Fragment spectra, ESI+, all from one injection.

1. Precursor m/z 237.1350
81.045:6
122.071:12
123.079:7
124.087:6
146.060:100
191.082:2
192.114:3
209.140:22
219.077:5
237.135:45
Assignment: Mass differences fit CO to 209.140. Likely formula C11H16N4O2 ([M+H]+, ion C11H17N4O2+). A better scan would help confirm this. Estimated probability 0.80. RT = 0.9 min.
Possible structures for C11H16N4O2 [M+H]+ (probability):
  CC(=O)C(C)N(C=O)Cc1cnc(C)nc1N (in silico) (13%)
  CC(=CCO)N(C=O)Cc1cnc(C)nc1N (in silico) (4%)
  none of these (83%)

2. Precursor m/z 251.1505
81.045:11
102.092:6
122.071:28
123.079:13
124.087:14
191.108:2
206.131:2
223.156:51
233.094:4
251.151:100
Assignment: Mass differences fit CO to 223.156. Main product ions: 223.156 C11H19N4O+, 124.087 C6H10N3+, 122.071 C6H8N3+, 81.045 C4H5N2+. Likely formula C12H18N4O2 ([M+H]+, ion C12H19N4O2+). Estimated probability 0.73. RT = 1.8 min.
Possible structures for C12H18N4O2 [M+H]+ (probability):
  CC(=CCCO)N(C=O)Cc1cnc(C)nc1N (19%)
  CCC(=O)C(C)N(C=O)Cc1cnc(C)nc1N (in silico) (9%)
  none of these (72%)

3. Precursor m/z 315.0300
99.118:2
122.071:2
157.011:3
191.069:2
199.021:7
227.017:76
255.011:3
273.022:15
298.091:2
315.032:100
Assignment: Formula candidates: C14H12NaO5S+ 0.17. RT = 1.4 min

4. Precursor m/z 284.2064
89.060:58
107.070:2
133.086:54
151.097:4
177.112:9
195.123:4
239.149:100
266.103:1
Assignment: Mass differences fit C2H7N to 239.149. Assigned ions: 239.149 C10H23O6+, 89.060 C4H9O2+. [M+NH4]+ of C12H26O6; best candidate, uncertain: 3,6,9,12,15-Pentaoxaheptadecan-1-ol, CCOCCOCCOCCOCCOCCO. Estimated probability 0.55. RT = 2.4 min.
Possible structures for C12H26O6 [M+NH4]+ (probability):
  3,6,9,12,15-Pentaoxaheptadecan-1-ol, CCOCCOCCOCCOCCOCCO (55%)
  none of these (45%)

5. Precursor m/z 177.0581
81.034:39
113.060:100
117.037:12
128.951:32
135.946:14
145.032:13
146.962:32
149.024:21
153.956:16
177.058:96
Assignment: Mass differences fit CH4O to 145.032, C2H4O2 to 117.037. By mass alone: 113.060 C6H9O2+. RT = 2.3 min

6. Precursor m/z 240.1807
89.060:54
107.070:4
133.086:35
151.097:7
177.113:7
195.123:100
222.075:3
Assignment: Mass differences fit C2H7N to 195.123. Fragments: 195.123 C8H19O5+, 177.113 C8H17O4+, 151.097 C6H15O4+, 89.060 C4H9O2+. Likely 3,6,9,12-Tetraoxatetradecan-1-ol, CCOCCOCCOCCOCCO (C10H22O5, [M+NH4]+). Estimated probability 0.73. RT = 1.6 min.
Possible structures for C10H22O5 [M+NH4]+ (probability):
  3,6,9,12-Tetraoxatetradecan-1-ol, CCOCCOCCOCCOCCO (73%)
  none of these (27%)

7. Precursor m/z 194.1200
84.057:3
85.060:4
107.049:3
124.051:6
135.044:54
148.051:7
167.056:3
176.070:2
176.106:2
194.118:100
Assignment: No confident match or formula. RT = 1.1 min

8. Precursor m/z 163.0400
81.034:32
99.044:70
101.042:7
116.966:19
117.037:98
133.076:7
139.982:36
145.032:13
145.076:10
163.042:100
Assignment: Fragment formulas: 145.032 C6H9O2S+, 117.037 C5H9OS+, 101.042 C5H9S+, 99.044 C5H7O2+, 81.034 C5H5O+. Likely formula C6H10O3S ([M+H]+, ion C6H11O3S+). Estimated probability 0.83. RT = 1.1 min

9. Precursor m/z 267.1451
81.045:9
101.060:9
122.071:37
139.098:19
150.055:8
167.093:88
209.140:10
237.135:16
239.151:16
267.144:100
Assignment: Mass differences fit CO to 239.151, CH2O to 237.135. Likely formula C12H18N4O3 ([M+H]+, ion C12H19N4O3+). A better scan would help confirm this. Estimated probability 0.72. RT = 1.0 min

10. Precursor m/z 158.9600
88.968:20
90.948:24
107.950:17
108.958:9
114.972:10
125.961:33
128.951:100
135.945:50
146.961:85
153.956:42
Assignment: Likely inorganic or metal-containing ion. Estimated probability 0.80. RT = 1.1 min

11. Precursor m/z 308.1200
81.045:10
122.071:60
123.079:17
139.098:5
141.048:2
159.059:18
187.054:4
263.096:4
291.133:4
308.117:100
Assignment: By mass alone: 122.071 C6H8N3+, 81.045 C4H5N2+. Formula candidates: C9H18N5O7+ 0.16. RT = 1.5 min

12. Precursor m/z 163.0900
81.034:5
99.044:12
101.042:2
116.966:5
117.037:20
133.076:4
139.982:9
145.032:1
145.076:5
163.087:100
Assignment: No annotation. RT = 1.2 min

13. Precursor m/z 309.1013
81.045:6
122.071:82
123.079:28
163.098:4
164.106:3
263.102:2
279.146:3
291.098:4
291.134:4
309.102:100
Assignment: Assigned ions: 163.098 C8H11N4+, 122.071 C6H8N3+, 81.045 C4H5N2+. [M+H]+ of C13H16N4O3S; best candidate, uncertain: cycotiamine, CC(=C1CCOC(=O)S1)N(C=O)Cc1cnc(C)nc1N. Estimated probability 0.53. RT = 2.0 min.
Possible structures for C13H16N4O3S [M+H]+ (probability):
  cycotiamine, CC(=C1CCOC(=O)S1)N(C=O)Cc1cnc(C)nc1N (53%)
  none of these (47%)

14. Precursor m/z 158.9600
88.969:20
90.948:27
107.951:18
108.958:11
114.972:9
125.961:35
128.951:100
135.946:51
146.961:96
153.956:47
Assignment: Likely inorganic or metal-containing ion. Estimated probability 0.80. RT = 1.4 min

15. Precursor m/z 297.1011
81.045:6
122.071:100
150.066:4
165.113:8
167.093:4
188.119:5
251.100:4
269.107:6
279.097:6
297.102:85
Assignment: Fragments: 269.107 C11H17N4O2S+, 165.113 C8H13N4+, 122.071 C6H8N3+, 81.045 C4H5N2+. Ion formula probably C12H17N4O3S+. Estimated probability 0.78. RT = 1.3 min

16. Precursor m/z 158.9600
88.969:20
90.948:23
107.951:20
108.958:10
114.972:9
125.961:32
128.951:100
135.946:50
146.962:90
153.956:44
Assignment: Likely inorganic or metal-containing ion. Estimated probability 0.80. RT = 1.8 min

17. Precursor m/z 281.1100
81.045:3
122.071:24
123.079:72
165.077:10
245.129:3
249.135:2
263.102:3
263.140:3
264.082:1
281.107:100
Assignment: Formula candidates: C8H17N4O7+ 0.65. The first would be C8H16N4O7 as [M+H]+. If C8H17N4O7+: peaks explained: 165.077 C7H9N4O+, 122.071 C6H8N3+, 81.045 C4H5N2+. RT = 1.8 min

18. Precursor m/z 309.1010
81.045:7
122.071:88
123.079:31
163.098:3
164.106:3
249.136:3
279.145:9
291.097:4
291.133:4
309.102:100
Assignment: Fragment formulas: 122.071 C6H8N3+, 81.045 C4H5N2+. [M+H]+ of C13H16N4O3S; best candidate, uncertain: cycotiamine, CC(=C1CCOC(=O)S1)N(C=O)Cc1cnc(C)nc1N. Estimated probability 0.53. RT = 2.1 min.
Possible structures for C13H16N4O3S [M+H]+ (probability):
  cycotiamine, CC(=C1CCOC(=O)S1)N(C=O)Cc1cnc(C)nc1N (53%)
  none of these (47%)

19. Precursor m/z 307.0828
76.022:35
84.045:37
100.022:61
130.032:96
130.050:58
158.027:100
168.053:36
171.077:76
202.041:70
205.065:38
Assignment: By mass alone: 84.045 C4H6NO+. Often a marker: 84.045 (glutamate or glutamine fragment); isomers are possible. RT = 1.1 min

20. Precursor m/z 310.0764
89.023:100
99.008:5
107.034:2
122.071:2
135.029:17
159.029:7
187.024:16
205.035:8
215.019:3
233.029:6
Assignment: Peaks explained: 205.035 C7H9O7+, 187.024 C7H7O6+, 135.029 C4H7O5+, 89.023 C3H5O3+. Ion formula probably C10H16NO10+. Estimated probability 0.61. RT = 1.5 min.
Possible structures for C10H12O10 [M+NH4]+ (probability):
  CC(=O)OC(CC(=O)OC(CC(=O)O)C(=O)O)C(=O)O (in silico) (6%)
  CC(=O)OC(CC(=O)O)C(=O)OC(CC(=O)O)C(=O)O (in silico) (5%)
  CC(=O)OC(CC(=O)O)C(=O)OC(=O)C(O)CC(=O)O (4%)
  none of these (85%)

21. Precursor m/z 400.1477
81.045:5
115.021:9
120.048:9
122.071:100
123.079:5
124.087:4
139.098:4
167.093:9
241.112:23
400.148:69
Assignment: By mass alone: 167.093 C7H11N4O+, 122.071 C6H8N3+, 81.045 C4H5N2+. RT = 2.4 min

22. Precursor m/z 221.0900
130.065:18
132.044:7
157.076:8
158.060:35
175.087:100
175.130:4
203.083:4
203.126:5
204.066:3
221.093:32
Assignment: Fragments: 175.087 C10H11N2O+, 158.060 C10H8NO+. Likely formula C11H12N2O3 ([M+H]+, ion C11H13N2O3+). Estimated probability 0.87. RT = 1.5 min.
Possible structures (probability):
  Oxindolylalanine, NC(CC1C(=O)Nc2ccccc21)C(=O)O as [M+H]+ (10%)
  2-hydroxy-tryptophan, NC(Cc1c(O)[nH]c2ccccc12)C(=O)O as [M+H]+ (6%)
  NC(Cc1cccc(CC(=O)NO)c1)C(=O)O as [M+H-H2O]+ (3%)
  none of these (81%)

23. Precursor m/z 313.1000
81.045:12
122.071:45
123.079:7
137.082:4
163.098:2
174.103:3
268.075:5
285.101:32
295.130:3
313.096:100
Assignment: By mass alone: 163.098 C8H11N4+, 137.082 C6H9N4+, 81.045 C4H5N2+. RT = 1.6 min

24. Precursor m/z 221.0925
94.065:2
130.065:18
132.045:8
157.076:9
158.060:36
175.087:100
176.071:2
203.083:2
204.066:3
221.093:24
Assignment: Mass differences fit CH2O2 to 175.087. Peaks explained: 175.087 C10H11N2O+, 158.060 C10H8NO+. [M+H]+ of C11H12N2O3; best candidate, uncertain: Oxindolylalanine, NC(CC1C(=O)Nc2ccccc21)C(=O)O. Estimated probability 0.64. RT = 1.8 min.
Possible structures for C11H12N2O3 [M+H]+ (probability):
  Oxindolylalanine, NC(CC1C(=O)Nc2ccccc21)C(=O)O (64%)
  O=C(O)C1CC2c3ccccc3NOC2N1 (4%)
  2-(3-amino-2-oxo-3,4-dihydro-1H-quinolin-4-yl)acetic acid, NC1C(=O)Nc2ccccc2C1CC(=O)O (4%)
  O=C(O)C1CC2(O)c3ccccc3NC2N1 (3%)
  none of these (25%)

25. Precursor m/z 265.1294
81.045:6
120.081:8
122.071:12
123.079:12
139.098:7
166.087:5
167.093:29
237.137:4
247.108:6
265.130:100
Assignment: The ion is C12H17N4O3+. A better scan would help confirm this. Estimated probability 0.93. RT = 1.5 min

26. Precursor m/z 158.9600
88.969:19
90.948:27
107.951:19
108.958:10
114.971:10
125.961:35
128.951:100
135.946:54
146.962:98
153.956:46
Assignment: Likely inorganic or metal-containing ion. Estimated probability 0.80. RT = 1.7 min

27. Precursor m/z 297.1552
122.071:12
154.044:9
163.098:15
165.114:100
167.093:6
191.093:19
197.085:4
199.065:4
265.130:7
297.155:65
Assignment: Mass differences fit C5H8O4 to 165.114. By mass alone: 165.114 C8H13N4+, 163.098 C8H11N4+, 122.071 C6H8N3+. Formula candidates: C13H21N4O4+ 0.15. RT = 1.6 min

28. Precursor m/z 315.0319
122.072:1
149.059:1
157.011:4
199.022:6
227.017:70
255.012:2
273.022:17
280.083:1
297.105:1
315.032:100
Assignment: Mass differences fit C2H2O to 273.022. Formula candidates: C16H11O5S+ 0.32; C11H12ClN4O3S+ 0.09. RT = 1.6 min

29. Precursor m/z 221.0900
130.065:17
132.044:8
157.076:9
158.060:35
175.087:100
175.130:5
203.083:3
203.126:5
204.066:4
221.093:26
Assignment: Assigned ions: 175.087 C10H11N2O+, 158.060 C10H8NO+, 157.076 C10H9N2+, 132.044 C8H6NO+, 130.065 C9H8N+. Likely formula C11H12N2O3 ([M+H]+, ion C11H13N2O3+). Class: Carboxylic acids and derivatives. Estimated probability 0.87. RT = 1.6 min.
Possible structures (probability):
  Oxindolylalanine, NC(CC1C(=O)Nc2ccccc21)C(=O)O as [M+H]+ (10%)
  2-hydroxy-tryptophan, NC(Cc1c(O)[nH]c2ccccc12)C(=O)O as [M+H]+ (6%)
  NC(Cc1cccc(CC(=O)NO)c1)C(=O)O as [M+H-H2O]+ (3%)
  none of these (81%)

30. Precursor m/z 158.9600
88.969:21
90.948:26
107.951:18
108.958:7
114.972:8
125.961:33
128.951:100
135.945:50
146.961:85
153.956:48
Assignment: Likely inorganic or metal-containing ion. Estimated probability 0.80. RT = 1.5 min

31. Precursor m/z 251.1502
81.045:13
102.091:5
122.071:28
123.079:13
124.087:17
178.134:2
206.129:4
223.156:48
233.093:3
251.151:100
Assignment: Mass differences fit CO to 223.156. Assigned ions: 223.156 C11H19N4O+, 124.087 C6H10N3+, 122.071 C6H8N3+, 81.045 C4H5N2+. Likely formula C12H18N4O2 ([M+H]+, ion C12H19N4O2+). Estimated probability 0.74. RT = 1.5 min.
Possible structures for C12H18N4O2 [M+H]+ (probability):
  CC(=CCCO)N(C=O)Cc1cnc(C)nc1N (19%)
  CCC(=O)C(C)N(C=O)Cc1cnc(C)nc1N (in silico) (9%)
  none of these (72%)

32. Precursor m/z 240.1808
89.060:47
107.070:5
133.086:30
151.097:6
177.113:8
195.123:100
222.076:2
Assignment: Mass differences fit C2H7N to 195.123. Peaks explained: 195.123 C8H19O5+, 89.060 C4H9O2+. Likely 3,6,9,12-Tetraoxatetradecan-1-ol, CCOCCOCCOCCOCCO (C10H22O5, [M+NH4]+). Estimated probability 0.73. RT = 1.7 min.
Possible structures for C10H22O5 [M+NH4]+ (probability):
  3,6,9,12-Tetraoxatetradecan-1-ol, CCOCCOCCOCCOCCO (73%)
  none of these (27%)

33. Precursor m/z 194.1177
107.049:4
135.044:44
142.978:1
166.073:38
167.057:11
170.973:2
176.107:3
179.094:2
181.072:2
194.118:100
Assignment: Mass differences fit C3H9N to 135.044. Peaks explained: 176.107 C11H14NO+, 135.044 C8H7O2+, 107.049 C7H7O+. The ion is C11H16NO2+. RT = 1.3 min

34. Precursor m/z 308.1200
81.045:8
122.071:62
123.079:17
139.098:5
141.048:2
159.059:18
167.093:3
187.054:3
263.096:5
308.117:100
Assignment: By mass alone: 122.071 C6H8N3+, 81.045 C4H5N2+. Formula candidates: C9H18N5O7+ 0.22. RT = 1.6 min

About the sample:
Species: Pseudo-nitzschia hasleana
MS platform: Q-Exactive
Extract: filtered (DOM)
Material: culture dissolved organic matter
Dataset: Pseudonitzschia Metabolomes
Repository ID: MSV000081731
